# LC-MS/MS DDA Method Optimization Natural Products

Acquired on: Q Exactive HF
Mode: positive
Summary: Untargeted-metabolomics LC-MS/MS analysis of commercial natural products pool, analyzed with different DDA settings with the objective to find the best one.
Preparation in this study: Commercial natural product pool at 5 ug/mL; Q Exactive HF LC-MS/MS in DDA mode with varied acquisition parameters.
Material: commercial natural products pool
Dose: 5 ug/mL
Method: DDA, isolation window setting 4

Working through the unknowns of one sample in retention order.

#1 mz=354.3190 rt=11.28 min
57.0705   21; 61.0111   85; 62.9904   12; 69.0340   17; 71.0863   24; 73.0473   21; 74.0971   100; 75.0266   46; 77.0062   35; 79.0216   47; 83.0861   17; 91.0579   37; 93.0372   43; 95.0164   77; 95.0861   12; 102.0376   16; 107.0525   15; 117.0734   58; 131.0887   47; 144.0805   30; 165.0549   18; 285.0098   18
Fragments with one fitting formula: 95.0861 C7H11+, 83.0861 C6H11+, 69.0340 C4H5O+. No confident formula. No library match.

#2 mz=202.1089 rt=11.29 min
66.0346   5 <C4H4N+>; 72.0453   5; 73.0289   9; 79.0298   6 <C4H3N2+>; 93.0453   8 <C5H5N2+>; 95.0611   4 <C5H7N2+>; 118.0403   8 <C6H4N3+ (loss of C4H8N2)>; 119.0607   5 <C7H7N2+ (loss of C3H5N3)>; 120.0560   19 <C6H6N3+ (loss of C4H6N2)>; 121.0639   6; 128.1436   17; 134.0717   4 <C7H8N3+ (loss of C3H4N2)>; 160.0742   9; 161.0824   100 <C8H9N4+ (loss of C2H3N)>; 162.0873   8; 171.0545   5; 175.0980   6 <C9H11N4+ (loss of HCN)>; 179.0929   8; 200.0932   5; 200.2016   4; 202.1089   37 <precursor>
Tentative composition C10H12N5+.

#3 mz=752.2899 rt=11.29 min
59.0500   10 <C3H7O+>; 59.0612   10; 64.9781   9; 74.0971   46 <C4H12N+>; 181.0835   10 <C8H14NaO3+>; 295.0456   9 <C13H11O8+>; 296.0536   21 <C14H11NNaO5+>; 417.1171   12 <C19H22NaO9+>; 418.1213   9; 446.1202   10; 573.2331   34; 574.2416   100 <C31H37NNaO8+>; 575.2424   31; 633.2531   17 <C30H42NaO13+>; 658.2598   14 <C32H43NaO13+•>; 659.2656   17; 660.2773   81 <C35H43NNaO10+ (loss of C2H4O4)>; 661.2793   24; 690.2845   14; 718.2841   11; 719.2908   20; 750.5436   40
C37H47NNaO14+; most likely C37H47NO14 as [M+Na]+. No structure assigned.

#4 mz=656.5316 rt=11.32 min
57.0706   25 <C4H9+>; 71.0862   29 <C5H11+>; 73.0655   9 <C4H9O+>; 74.0971   15; 85.1018   19 <C6H13+>; 87.0445   6 <C4H7O2+>; 89.0602   100; 97.1016   6 <C7H13+>; 117.0913   4 <C6H13O2+>; 133.0861   36; 177.1124   8
[M+NH4]+ of C34H70O10; probably CCCCCCCCCCCCCCCCOCCOCCOCCOCCOCCOCCOCCOCCOCCO or a near isomer. Class: Organooxygen compounds.
Possible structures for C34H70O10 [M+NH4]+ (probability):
- CCCCCCCCCCCCCCCCOCCOCCOCCOCCOCCOCCOCCOCCOCCO 71%
- something else 29%

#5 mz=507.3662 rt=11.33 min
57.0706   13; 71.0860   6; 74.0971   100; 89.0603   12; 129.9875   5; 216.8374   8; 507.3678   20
Fragments with one fitting formula: 89.0603 C4H9O2+, 71.0860 C5H11+. No confident formula. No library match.

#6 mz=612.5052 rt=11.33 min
57.0706   26 <C4H9+>; 71.0862   27 <C5H11+>; 73.0654   8 <C4H9O+>; 74.0970   9; 83.0861   4 <C6H11+>; 85.1017   18 <C6H13+>; 87.0445   5 <C4H7O2+>; 89.0602   100; 97.1016   5 <C7H13+>; 133.0861   38; 177.1122   9
[M+NH4]+ of C32H66O9; a weak lead is CCCCCCCCCCCCOCCOCCOCCOCCOCCOCCOCCOCCOCCCC or something close to it. Class: Organooxygen compounds.
Possible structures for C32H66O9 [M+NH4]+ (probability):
- CCCCCCCCCCCCOCCOCCOCCOCCOCCOCCOCCOCCOCCCC 65%
- CCCCCCCCCCCCCCCCOCCOCCOCCOCCOCCOCCOCCOCCO 4%
- something else 31%

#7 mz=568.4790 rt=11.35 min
57.0706   28 <C4H9+>; 71.0862   27 <C5H11+>; 73.0655   6 <C4H9O+>; 74.0971   10; 83.0861   4 <C6H11+>; 85.1018   18 <C6H13+>; 89.0603   100; 97.1017   5 <C7H13+>; 133.0861   37; 177.1122   9
[M+NH4]+ of C30H62O8; a weak lead is CCCCCCCCCCCCCCCCOCCOCCOCCOCCOCCOCCOCCO or something close to it. Class: Organooxygen compounds.
Possible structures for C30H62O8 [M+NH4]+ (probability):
- CCCCCCCCCCCCCCCCOCCOCCOCCOCCOCCOCCOCCO 66%
- something else 34%

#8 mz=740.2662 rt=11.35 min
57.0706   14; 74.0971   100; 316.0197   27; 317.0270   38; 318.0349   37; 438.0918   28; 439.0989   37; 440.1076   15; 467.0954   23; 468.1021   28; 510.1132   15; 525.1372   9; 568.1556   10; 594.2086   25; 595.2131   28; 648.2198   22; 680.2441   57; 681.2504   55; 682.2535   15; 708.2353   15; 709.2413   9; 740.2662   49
Neutral losses: C6H10O4 to 594.2086. No confident formula. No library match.
